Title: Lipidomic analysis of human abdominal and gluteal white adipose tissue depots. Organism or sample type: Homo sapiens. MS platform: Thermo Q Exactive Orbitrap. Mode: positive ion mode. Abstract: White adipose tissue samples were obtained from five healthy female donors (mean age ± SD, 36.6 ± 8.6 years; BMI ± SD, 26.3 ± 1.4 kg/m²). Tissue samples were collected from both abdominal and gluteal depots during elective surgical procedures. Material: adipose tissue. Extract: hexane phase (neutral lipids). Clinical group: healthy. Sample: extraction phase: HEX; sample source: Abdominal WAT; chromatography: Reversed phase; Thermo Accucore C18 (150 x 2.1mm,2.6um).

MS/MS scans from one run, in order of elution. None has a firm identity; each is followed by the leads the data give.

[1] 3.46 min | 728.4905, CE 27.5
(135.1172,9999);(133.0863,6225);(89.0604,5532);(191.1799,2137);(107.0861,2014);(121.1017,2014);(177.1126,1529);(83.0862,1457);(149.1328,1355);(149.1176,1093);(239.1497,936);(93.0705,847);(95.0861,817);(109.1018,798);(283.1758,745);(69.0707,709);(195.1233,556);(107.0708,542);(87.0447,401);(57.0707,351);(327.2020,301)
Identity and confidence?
Low-mass fragments fit 133.0863 C6H13O3+, 109.1018 C8H13+, 107.0861 C8H11+, 107.0708 C4H11O3+, 95.0861 C7H11+, 93.0705 C7H9+, 89.0604 C4H9O2+, 83.0862 C6H11+, 69.0707 C5H9+. Formula: undetermined. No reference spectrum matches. The spectrum may be mixed.

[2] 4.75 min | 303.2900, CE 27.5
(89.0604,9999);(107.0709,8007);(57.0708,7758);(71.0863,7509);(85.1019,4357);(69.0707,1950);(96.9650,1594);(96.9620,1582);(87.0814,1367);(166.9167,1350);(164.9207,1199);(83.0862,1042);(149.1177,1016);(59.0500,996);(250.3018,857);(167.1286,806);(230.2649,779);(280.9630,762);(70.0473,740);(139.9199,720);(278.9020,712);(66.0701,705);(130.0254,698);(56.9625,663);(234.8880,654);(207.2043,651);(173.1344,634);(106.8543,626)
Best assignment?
[M+H]+ of C18H38O3; a weak lead is 2-(2-tetradecoxyethoxy)ethanol, CCCCCCCCCCCCCCOCCOCCO or something close to it. Class: Organooxygen compounds.
Fragment ions: m/z 57.0708 C4H9+; m/z 59.0500 C3H7O+; m/z 69.0707 C5H9+; m/z 71.0863 C5H11+; m/z 83.0862 C6H11+; m/z 85.1019 C6H13+; m/z 87.0814 C5H11O+; m/z 107.0709 C4H11O3+
Possible structures for C18H38O3 [M+H]+ (probability): 54% 2-(2-tetradecoxyethoxy)ethanol, CCCCCCCCCCCCCCOCCOCCO; 46% something else

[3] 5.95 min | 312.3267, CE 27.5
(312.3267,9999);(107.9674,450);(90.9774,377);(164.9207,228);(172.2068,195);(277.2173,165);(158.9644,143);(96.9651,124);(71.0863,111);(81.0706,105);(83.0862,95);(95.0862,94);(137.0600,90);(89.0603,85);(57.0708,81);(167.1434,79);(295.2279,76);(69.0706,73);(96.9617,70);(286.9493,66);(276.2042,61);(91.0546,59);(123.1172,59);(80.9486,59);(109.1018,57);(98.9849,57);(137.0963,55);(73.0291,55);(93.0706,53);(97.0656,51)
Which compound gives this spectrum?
Best ion formula, uncertain: C20H42NO+. The call may need more than this one scan. The spectrum may be mixed.

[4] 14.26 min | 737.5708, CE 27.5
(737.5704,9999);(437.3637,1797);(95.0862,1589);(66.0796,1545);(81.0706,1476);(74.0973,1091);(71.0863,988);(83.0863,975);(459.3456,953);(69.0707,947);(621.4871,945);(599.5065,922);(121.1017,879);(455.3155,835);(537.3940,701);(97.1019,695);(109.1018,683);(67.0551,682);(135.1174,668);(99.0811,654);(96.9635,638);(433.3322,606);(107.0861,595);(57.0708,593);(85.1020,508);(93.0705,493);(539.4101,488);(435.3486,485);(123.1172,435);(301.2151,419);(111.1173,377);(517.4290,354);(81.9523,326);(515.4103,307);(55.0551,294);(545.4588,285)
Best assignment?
Best ion formula, uncertain: C45H78NaO6+.
Fragment ions: m/z 55.0551 C4H7+; m/z 57.0708 C4H9+; m/z 67.0551 C5H7+; m/z 69.0707 C5H9+; m/z 71.0863 C5H11+; m/z 81.0706 C6H9+; m/z 83.0863 C6H11+; m/z 85.1020 C6H13+; m/z 93.0705 C7H9+; m/z 95.0862 C7H11+; m/z 97.1019 C7H13+; m/z 99.0811 C6H11O+; m/z 107.0861 C8H11+; m/z 109.1018 C8H13+; m/z 111.1173 C8H15+; m/z 301.2151 C18H30NaO2+; m/z 435.3486 C27H47O4+; m/z 455.3155 C27H44NaO4+; m/z 459.3456 C27H48NaO4+; m/z 515.4103 C31H56NaO4+; m/z 517.4290 C33H57O4+; m/z 537.3940 C33H54NaO4+; m/z 539.4101 C33H56NaO4+; m/z 599.5065 C39H67O4+; m/z 621.4871 C39H66NaO4+; m/z 737.5704 C45H78NaO6+ precursor

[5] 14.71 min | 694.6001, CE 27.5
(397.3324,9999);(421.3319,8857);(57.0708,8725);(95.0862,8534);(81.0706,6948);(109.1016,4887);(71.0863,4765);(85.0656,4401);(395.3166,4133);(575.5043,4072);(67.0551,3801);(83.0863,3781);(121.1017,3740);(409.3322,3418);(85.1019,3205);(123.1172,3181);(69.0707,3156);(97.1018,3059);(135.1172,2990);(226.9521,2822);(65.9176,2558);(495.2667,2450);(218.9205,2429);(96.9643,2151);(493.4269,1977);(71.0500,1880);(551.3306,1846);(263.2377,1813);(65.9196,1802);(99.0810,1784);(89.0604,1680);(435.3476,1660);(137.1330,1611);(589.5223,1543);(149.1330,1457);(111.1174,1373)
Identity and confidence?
Best ion formula, uncertain: C42H80NO6+.
Fragment ions: m/z 57.0708 C4H9+; m/z 67.0551 C5H7+; m/z 69.0707 C5H9+; m/z 71.0500 C4H7O+; m/z 71.0863 C5H11+; m/z 81.0706 C6H9+; m/z 83.0863 C6H11+; m/z 85.0656 C5H9O+; m/z 85.1019 C6H13+; m/z 95.0862 C7H11+; m/z 97.1018 C7H13+; m/z 99.0810 C6H11O+; m/z 109.1016 C8H13+; m/z 111.1174 C8H15+; m/z 263.2377 C18H31O+; m/z 395.3166 C24H43O4+; m/z 397.3324 C24H45O4+; m/z 409.3322 C25H45O4+; m/z 493.4269 C31H57O4+; m/z 589.5223 C38H69O4+

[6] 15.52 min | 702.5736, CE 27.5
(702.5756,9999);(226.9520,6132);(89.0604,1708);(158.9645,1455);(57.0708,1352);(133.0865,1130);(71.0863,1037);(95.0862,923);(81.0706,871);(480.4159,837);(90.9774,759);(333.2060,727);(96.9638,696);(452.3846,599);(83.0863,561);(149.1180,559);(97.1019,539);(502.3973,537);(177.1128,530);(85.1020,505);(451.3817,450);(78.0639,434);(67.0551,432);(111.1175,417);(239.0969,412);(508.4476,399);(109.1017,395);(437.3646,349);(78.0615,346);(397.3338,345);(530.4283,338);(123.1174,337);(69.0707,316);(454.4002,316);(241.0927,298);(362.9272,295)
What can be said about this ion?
Best ion formula, uncertain: C42H78NaO6+. The selected precursor is its M+1 isotope peak.

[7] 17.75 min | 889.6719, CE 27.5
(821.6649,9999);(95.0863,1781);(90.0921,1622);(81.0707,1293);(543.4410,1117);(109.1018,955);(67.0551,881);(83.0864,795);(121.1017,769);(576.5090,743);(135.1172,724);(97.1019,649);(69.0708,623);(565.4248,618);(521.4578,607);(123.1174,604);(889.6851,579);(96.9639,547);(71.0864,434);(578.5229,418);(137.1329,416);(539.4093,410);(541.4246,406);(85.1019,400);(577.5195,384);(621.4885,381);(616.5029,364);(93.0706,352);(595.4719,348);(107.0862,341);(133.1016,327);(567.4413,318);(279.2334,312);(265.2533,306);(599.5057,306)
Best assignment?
The ion is C55H94KO6+. This ion alone may not settle the call.

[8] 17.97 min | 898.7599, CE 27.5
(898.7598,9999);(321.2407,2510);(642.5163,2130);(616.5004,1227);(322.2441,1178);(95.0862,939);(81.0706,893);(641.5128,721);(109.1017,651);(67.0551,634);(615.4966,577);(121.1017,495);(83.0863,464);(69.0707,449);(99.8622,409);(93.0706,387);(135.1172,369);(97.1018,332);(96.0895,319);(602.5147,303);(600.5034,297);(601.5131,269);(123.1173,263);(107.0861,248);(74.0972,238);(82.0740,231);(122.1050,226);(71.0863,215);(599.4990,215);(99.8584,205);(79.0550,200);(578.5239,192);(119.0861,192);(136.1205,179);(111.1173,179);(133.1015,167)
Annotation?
Best ion formula, uncertain: C55H102NaO7+.

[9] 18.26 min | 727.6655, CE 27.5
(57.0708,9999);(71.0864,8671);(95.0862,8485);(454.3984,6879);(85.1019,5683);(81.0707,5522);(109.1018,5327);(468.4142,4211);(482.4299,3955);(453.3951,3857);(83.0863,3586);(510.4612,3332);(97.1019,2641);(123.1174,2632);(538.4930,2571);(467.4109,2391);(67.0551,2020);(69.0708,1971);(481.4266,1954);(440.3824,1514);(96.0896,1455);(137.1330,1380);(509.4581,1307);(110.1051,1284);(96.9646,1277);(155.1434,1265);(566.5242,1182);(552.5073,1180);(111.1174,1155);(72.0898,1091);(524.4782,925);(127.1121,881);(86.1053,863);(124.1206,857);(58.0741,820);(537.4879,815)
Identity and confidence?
Best ion formula, uncertain: C44H88NO6+.

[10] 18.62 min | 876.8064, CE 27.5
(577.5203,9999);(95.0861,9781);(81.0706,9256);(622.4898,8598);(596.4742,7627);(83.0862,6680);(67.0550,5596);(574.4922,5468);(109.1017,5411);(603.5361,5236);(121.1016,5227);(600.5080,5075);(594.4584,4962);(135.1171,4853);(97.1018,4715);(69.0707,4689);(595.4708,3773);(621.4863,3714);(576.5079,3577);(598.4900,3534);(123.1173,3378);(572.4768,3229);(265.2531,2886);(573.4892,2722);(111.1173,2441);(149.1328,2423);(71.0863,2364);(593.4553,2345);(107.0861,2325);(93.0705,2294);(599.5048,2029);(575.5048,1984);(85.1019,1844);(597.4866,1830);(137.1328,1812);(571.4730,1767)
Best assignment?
Ion C55H106NO6+, likely [M+NH4]+ of C55H102O6; structure open. Class: Glycerolipids. A better scan would help confirm this. The spectrum may be mixed.
Fragment ions: m/z 67.0550 C5H7+; m/z 69.0707 C5H9+; m/z 71.0863 C5H11+; m/z 81.0706 C6H9+; m/z 83.0862 C6H11+; m/z 85.1019 C6H13+; m/z 93.0705 C7H9+; m/z 95.0861 C7H11+; m/z 97.1018 C7H13+; m/z 107.0861 C8H11+; m/z 109.1017 C8H13+; m/z 111.1173 C8H15+; m/z 265.2531 C18H33O+; m/z 575.5048 C37H67O4+; m/z 577.5203 C37H69O4+; m/z 603.5361 C39H71O4+

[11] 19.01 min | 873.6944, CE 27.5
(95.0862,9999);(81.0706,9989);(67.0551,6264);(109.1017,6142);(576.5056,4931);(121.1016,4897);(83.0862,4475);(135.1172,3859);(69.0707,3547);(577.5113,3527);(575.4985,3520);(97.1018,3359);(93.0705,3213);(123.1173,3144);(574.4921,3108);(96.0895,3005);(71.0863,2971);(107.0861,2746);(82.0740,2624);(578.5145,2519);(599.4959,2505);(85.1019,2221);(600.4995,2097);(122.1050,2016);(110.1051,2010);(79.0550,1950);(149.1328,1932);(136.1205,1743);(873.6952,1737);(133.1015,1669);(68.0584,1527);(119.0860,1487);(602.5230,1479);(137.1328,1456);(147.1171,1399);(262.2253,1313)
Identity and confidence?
Best ion formula, uncertain: C55H94NaO6+. The spectrum may be mixed.
Fragment ions: m/z 67.0551 C5H7+; m/z 69.0707 C5H9+; m/z 71.0863 C5H11+; m/z 79.0550 C6H7+; m/z 81.0706 C6H9+; m/z 83.0862 C6H11+; m/z 85.1019 C6H13+; m/z 93.0705 C7H9+; m/z 95.0862 C7H11+; m/z 97.1018 C7H13+; m/z 107.0861 C8H11+; m/z 109.1017 C8H13+; m/z 119.0860 C9H11+; m/z 133.1015 C10H13+; m/z 147.1171 C11H15+; m/z 873.6952 C55H94NaO6+ precursor

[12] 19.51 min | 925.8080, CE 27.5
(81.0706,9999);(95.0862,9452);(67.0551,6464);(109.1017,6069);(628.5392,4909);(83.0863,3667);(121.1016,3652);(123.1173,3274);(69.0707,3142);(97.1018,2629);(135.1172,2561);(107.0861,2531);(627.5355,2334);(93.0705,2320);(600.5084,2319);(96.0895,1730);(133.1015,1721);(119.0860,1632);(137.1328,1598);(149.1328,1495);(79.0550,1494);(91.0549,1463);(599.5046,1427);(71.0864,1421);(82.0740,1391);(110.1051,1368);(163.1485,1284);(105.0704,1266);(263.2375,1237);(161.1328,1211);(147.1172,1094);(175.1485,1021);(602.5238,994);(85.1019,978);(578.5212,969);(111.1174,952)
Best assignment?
Best ion formula, uncertain: C59H106NO6+.

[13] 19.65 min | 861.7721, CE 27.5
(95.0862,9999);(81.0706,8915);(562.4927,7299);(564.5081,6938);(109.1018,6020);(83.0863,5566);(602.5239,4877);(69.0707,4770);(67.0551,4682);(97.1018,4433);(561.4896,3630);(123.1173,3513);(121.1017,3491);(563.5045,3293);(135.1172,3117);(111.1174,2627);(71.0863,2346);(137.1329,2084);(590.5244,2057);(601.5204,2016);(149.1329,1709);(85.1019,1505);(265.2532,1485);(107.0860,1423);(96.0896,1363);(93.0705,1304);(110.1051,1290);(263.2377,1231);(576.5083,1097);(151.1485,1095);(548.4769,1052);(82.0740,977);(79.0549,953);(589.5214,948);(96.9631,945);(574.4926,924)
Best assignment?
Best ion formula, uncertain: C54H102NO6+.

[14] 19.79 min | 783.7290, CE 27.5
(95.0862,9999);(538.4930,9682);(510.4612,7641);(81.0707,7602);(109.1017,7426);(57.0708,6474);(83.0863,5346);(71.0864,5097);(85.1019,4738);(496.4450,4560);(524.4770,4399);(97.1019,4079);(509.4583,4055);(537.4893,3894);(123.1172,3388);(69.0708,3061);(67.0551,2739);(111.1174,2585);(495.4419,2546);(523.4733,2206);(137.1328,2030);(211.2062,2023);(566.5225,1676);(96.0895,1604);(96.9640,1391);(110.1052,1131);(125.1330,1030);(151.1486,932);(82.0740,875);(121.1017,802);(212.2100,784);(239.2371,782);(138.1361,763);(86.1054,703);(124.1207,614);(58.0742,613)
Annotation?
Best ion formula, uncertain: C48H96NO6+.

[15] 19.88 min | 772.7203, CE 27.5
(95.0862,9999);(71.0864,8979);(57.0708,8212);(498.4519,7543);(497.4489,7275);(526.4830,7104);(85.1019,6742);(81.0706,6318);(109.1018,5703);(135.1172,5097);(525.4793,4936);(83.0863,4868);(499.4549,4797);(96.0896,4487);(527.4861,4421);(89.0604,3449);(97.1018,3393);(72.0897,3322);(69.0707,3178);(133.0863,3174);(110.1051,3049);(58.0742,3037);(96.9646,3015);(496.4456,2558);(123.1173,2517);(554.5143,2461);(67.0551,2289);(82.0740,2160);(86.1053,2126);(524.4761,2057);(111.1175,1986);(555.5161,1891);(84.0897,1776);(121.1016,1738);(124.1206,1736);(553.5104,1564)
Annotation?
Low-mass fragments fit 133.0863 C6H13O3+, 111.1175 C8H15+, 109.1018 C8H13+, 97.1018 C7H13+, 95.0862 C7H11+, 89.0604 C4H9O2+, 85.1019 C6H13+, 83.0863 C6H11+, 81.0706 C6H9+, 71.0864 C5H11+, 69.0707 C5H9+, 67.0551 C5H7+. Formula: undetermined. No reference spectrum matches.

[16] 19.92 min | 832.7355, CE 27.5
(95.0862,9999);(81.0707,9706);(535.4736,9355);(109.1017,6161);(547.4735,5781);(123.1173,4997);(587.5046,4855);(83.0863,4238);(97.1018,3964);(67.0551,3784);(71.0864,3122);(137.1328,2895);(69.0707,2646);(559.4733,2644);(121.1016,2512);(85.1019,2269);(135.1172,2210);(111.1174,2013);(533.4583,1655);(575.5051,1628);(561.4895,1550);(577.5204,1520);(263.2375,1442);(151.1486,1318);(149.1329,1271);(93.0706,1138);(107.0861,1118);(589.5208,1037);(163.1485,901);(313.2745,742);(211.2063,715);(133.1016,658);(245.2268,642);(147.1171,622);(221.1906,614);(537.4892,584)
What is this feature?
Low-mass fragments fit 163.1485 C12H19+, 151.1486 C11H19+, 147.1171 C11H15+, 133.1016 C10H13+, 111.1174 C8H15+, 109.1017 C8H13+, 107.0861 C8H11+, 97.1018 C7H13+, 95.0862 C7H11+, 93.0706 C7H9+, 85.1019 C6H13+, 83.0863 C6H11+, 81.0707 C6H9+, 71.0864 C5H11+, 69.0707 C5H9+, 67.0551 C5H7+. Formula: undetermined. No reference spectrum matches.
